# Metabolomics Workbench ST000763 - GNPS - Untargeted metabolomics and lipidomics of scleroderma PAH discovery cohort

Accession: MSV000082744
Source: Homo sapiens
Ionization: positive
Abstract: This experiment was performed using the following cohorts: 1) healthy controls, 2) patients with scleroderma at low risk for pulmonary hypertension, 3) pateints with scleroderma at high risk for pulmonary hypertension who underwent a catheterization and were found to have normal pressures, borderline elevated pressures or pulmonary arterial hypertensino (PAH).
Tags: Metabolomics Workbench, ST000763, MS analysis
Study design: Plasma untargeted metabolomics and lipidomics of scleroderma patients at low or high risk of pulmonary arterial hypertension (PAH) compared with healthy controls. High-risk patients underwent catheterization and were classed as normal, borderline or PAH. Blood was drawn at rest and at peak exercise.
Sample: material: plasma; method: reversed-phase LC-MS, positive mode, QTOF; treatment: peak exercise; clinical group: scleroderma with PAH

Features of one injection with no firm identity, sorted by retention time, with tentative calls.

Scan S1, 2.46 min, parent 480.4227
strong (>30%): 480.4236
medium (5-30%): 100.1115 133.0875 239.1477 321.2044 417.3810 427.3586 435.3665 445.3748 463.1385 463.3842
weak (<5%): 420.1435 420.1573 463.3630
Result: Losses from the precursor: C2H7N to 435.3665. Fragments with one fitting formula: 100.1115 C6H14N+. No confident formula. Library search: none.

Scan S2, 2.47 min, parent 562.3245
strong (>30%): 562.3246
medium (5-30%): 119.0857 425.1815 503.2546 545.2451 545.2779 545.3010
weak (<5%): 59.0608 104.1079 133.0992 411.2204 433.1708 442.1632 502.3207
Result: Ion formula probably C26H54KNO7P+. This ion alone may not settle the call.

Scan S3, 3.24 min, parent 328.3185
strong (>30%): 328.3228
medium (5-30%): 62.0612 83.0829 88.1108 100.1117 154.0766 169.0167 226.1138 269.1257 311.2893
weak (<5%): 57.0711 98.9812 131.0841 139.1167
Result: Ion formula C20H42NO2+; adduct and structure open. This scan alone may not settle the call.
